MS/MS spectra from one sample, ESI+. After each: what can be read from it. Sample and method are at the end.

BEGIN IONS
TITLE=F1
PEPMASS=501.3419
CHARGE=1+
68.0720 5
72.9792 5
159.0653 100 C7H11O4+
221.8537 10
234.0419 6
265.2527 11 C18H33O+
381.2999 54 C23H41O4+
381.8210 6
485.2065 6
END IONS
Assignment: Tentatively 2,3-diacetyloxypropyl 9-acetyloxyoctadecanoate, CCCCCCCCCC(CCCCCCCC(=O)OCC(COC(C)=O)OC(C)=O)OC(C)=O or a related isomer (C27H48O8, [M+H]+). Estimated probability 0.52. tR 26.4 min.
Candidates for C27H48O8 [M+H]+, with the chance of each: 2,3-diacetyloxypropyl 12-acetyloxyoctadecanoate, CCCCCCC(CCCCCCCCCCC(=O)OCC(COC(C)=O)OC(C)=O)OC(C)=O 0.25; CCCCCCCC(CCCCCCCCCC(=O)OCC(COC(C)=O)OC(C)=O)OC(C)=O 0.06; 2,3-diacetyloxypropyl 3-acetyloxyoctadecanoate, CCCCCCCCCCCCCCCC(CC(=O)OCC(COC(C)=O)OC(C)=O)OC(C)=O 0.05; 2,3-diacetyloxypropyl 9-acetyloxyoctadecanoate, CCCCCCCCCC(CCCCCCCC(=O)OCC(COC(C)=O)OC(C)=O)OC(C)=O 0.04; none of these 0.60

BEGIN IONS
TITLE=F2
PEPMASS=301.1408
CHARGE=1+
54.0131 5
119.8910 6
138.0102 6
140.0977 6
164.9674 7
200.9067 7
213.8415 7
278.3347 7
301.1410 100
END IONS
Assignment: The ion is C16H22NaO4+. This ion alone may not settle the call. tR 26.4 min.

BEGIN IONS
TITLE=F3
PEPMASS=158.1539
52.0296 2
102.0914 12 C5H12NO+ loss of C4H8
158.1541 100 precursor
END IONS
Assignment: C9H20NO+; most likely C9H19NO as [M+H]+. No structure assigned. This scan alone may not settle the call. Estimated probability 0.84. tR 26.5 min.

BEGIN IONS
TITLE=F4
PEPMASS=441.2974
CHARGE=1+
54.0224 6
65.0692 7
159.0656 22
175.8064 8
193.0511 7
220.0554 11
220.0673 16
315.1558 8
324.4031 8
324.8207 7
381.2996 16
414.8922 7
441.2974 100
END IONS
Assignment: The ion is C26H42NaO4+. This ion alone may not settle the call. tR 26.7 min.

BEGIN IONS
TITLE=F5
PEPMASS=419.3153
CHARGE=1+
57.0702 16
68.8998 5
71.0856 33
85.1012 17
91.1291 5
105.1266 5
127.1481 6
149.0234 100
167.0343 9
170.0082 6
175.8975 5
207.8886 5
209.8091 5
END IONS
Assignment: Ranked ion formulas (unconfirmed): C26H43O4+ (65% of fragment height). Under C26H43O4+: peaks explained: 167.0343 C8H7O4+, 149.0234 C8H5O3+, 127.1481 C9H19+, 85.1012 C6H13+, 71.0856 C5H11+, 57.0702 C4H9+. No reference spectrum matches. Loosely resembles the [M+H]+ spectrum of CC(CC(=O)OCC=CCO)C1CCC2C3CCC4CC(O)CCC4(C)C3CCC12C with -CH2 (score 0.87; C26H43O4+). tR 26.7 min.

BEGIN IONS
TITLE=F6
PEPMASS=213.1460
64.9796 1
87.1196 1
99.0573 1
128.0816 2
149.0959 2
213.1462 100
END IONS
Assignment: The ion is C10H22NaO3+. This ion alone may not settle the call. tR 26.7 min.

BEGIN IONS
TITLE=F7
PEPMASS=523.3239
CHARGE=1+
111.9401 2
129.1328 3
154.0868 3
216.9876 6
266.0569 3
266.9349 3
304.1717 5
320.2844 3
365.2691 12 C22H37O4+
381.3000 9 C23H41O4+
403.2821 4 C23H40NaO4+
463.3028 39 C25H44NaO6+ loss of C2H4O2
523.3241 100 precursor
END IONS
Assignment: C27H48NaO8+; most likely C27H48O8 as [M+Na]+. No structure assigned. Estimated probability 0.95. tR 26.7 min.
Candidates for C27H48O8 [M+Na]+, with the chance of each: 2,3-diacetyloxypropyl 12-acetyloxyoctadecanoate, CCCCCCC(CCCCCCCCCCC(=O)OCC(COC(C)=O)OC(C)=O)OC(C)=O 0.30; 1,3-diacetyloxypropan-2-yl 12-acetyloxyoctadecanoate, CCCCCCC(CCCCCCCCCCC(=O)OC(COC(C)=O)COC(C)=O)OC(C)=O 0.13; CCCCCCCC(CCCCCCCCCC(=O)OCC(COC(C)=O)OC(C)=O)OC(C)=O 0.10; 2,3-diacetyloxypropyl 10-acetyloxyoctadecanoate, CCCCCCCCC(CCCCCCCCC(=O)OCC(COC(C)=O)OC(C)=O)OC(C)=O 0.05; 2,3-diacetyloxypropyl 3-acetyloxyoctadecanoate, CCCCCCCCCCCCCCCC(CC(=O)OCC(COC(C)=O)OC(C)=O)OC(C)=O 0.04; none of these 0.38

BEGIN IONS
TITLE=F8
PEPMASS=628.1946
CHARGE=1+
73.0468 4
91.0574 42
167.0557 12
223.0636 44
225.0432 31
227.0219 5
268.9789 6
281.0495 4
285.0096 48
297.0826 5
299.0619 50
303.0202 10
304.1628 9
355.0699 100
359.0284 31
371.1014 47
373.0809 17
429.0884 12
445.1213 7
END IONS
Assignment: Likely siloxane background ion. Estimated probability 0.95. tR 26.7 min.

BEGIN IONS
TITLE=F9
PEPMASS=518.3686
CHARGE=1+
62.0373 4
75.9092 5
82.8937 5
95.0856 7 C7H11+
124.0556 5
136.9948 5
159.0653 100 C7H11O4+
202.1780 6
219.0209 9
265.2523 12 C18H33O+
304.1674 7
314.9507 5
359.3964 5
381.2742 7
381.2996 63 C23H41O4+
401.9867 5
481.8463 5
507.6805 5
END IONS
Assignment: Tentatively 2,3-diacetyloxypropyl 12-acetyloxyoctadecanoate, CCCCCCC(CCCCCCCCCCC(=O)OCC(COC(C)=O)OC(C)=O)OC(C)=O or a related isomer (C27H48O8, [M+NH4]+). This scan alone may not settle the call. Estimated probability 0.51. tR 26.7 min.
Candidates for C27H48O8 [M+NH4]+, with the chance of each: 2,3-diacetyloxypropyl 12-acetyloxyoctadecanoate, CCCCCCC(CCCCCCCCCCC(=O)OCC(COC(C)=O)OC(C)=O)OC(C)=O 0.35; 1,3-diacetyloxypropan-2-yl 12-acetyloxyoctadecanoate, CCCCCCC(CCCCCCCCCCC(=O)OC(COC(C)=O)COC(C)=O)OC(C)=O 0.06; 2,3-diacetyloxypropyl 10-acetyloxyoctadecanoate, CCCCCCCCC(CCCCCCCCC(=O)OCC(COC(C)=O)OC(C)=O)OC(C)=O 0.03; none of these 0.56

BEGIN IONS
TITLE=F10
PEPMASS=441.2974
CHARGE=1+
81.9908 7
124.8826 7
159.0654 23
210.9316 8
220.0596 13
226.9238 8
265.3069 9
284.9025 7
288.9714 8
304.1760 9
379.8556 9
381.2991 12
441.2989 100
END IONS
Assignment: The ion is C26H42NaO4+. This ion alone may not settle the call. tR 27.0 min.

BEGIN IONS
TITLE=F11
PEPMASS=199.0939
69.0701 25 C5H9+
93.0698 7 C7H9+
111.1168 53
161.1735 7
168.1794 8
170.0093 9
181.1223 9
199.0943 100 precursor
END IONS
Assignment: Best ion formula, uncertain: C8H16NaO4+. Estimated probability 0.68. tR 27.0 min.

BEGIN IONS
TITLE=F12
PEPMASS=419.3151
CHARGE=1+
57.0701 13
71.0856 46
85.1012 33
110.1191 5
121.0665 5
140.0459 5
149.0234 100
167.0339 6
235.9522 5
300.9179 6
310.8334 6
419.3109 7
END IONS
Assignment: Ranked ion formulas (unconfirmed): C26H43O4+ (68% of fragment height). Under C26H43O4+: fragment formulas: 167.0339 C8H7O4+, 149.0234 C8H5O3+, 85.1012 C6H13+, 71.0856 C5H11+, 57.0701 C4H9+. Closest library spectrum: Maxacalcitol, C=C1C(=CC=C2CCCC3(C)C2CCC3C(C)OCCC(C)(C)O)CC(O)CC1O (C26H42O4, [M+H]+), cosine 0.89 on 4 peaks; too weak to name it. tR 27.0 min.

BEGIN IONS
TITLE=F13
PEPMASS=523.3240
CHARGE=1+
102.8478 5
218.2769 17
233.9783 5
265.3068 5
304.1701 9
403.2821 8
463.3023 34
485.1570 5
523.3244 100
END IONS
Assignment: Best ion formula, uncertain: C27H48NaO8+. tR 27.1 min.

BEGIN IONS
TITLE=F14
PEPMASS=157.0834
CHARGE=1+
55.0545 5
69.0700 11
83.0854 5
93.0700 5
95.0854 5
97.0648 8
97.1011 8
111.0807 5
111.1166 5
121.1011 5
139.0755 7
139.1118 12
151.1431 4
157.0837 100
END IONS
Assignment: C6H14NaO3+; most likely C6H14O3 as [M+Na]+. No structure assigned. tR 27.1 min.

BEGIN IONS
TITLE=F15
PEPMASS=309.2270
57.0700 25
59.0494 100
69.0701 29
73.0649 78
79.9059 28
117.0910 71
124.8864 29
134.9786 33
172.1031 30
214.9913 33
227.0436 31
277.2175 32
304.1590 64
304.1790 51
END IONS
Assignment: C15H33O6+; most likely C15H32O6 as [M+H]+. No structure assigned. tR 27.1 min.

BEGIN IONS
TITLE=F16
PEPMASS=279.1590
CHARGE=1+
57.0701 4 C4H9+
149.0234 100 C8H5O3+
167.0345 7 C8H7O4+
279.1565 13 precursor
END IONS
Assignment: Tentatively MEHP, CCCCC(CC)COC(=O)c1ccccc1C(=O)O or a related isomer (C16H22O4, [M+H]+). Likely class: Benzene and substituted derivatives. Estimated probability 0.65. tR 27.3 min.
Candidates for C16H22O4 [M+H]+, with the chance of each: MEHP, CCCCC(CC)COC(=O)c1ccccc1C(=O)O 0.33; Octyl hydrogen phthalate, CCCCCCCCOC(=O)c1ccccc1C(=O)O 0.04; none of these 0.63

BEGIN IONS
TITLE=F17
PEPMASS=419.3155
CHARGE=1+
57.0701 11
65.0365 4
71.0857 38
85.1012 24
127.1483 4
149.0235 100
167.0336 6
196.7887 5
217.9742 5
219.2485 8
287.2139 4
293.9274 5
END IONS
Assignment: Ranked ion formulas (unconfirmed): C26H43O4+ (66% of fragment height). Under C26H43O4+: fragment formulas: 167.0336 C8H7O4+, 149.0235 C8H5O3+, 127.1483 C9H19+, 85.1012 C6H13+, 71.0857 C5H11+, 57.0701 C4H9+. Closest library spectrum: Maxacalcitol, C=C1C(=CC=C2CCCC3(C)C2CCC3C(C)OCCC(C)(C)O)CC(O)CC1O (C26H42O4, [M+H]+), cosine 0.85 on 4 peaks; too weak to name it. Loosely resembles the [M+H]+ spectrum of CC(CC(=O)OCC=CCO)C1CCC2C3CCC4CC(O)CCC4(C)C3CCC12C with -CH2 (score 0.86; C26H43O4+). tR 27.4 min.

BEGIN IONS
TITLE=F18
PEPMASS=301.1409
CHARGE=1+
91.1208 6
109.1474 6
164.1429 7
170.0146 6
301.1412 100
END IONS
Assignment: The ion is C16H22NaO4+. This ion alone may not settle the call. tR 27.5 min.

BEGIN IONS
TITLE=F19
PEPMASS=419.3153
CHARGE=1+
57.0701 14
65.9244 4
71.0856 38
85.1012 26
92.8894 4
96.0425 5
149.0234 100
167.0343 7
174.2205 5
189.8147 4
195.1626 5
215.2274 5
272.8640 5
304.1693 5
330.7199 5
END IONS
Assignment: Ranked ion formulas (unconfirmed): C26H43O4+ (56% of fragment height). If right, neutral C26H42O4, [M+H]+. Under C26H43O4+: peaks explained: 167.0343 C8H7O4+, 149.0234 C8H5O3+, 85.1012 C6H13+, 71.0856 C5H11+, 57.0701 C4H9+. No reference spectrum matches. tR 27.8 min.

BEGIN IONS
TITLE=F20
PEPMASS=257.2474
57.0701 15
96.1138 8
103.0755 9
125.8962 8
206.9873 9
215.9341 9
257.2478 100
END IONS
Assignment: C16H33O2+; most likely C16H32O2 as [M+H]+. No structure assigned. tR 28.0 min.

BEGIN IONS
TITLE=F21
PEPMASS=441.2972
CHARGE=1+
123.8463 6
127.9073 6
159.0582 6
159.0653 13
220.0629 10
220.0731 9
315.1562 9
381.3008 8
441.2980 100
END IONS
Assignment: The ion is C26H42NaO4+. This ion alone may not settle the call. tR 28.1 min.

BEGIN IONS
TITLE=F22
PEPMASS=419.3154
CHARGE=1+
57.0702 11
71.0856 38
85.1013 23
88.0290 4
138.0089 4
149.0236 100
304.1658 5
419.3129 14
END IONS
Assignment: Ranked ion formulas (unconfirmed): C26H43O4+ (66% of fragment height). If right, neutral C26H42O4, [M+H]+. Under C26H43O4+: peaks explained: 149.0236 C8H5O3+, 85.1013 C6H13+, 71.0856 C5H11+, 57.0702 C4H9+. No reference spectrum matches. tR 28.1 min.

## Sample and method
Listed for the study as a whole: Synechococcus, environmental samples
Instrument: Q Exactive HF
Preparation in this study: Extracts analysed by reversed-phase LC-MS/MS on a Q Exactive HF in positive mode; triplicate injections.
Method: positive mode LC-MS/MS, Q Exactive HF
Material: algae extract
Project: DOM Interlab-LCMS 2021 - Lab24
Accession: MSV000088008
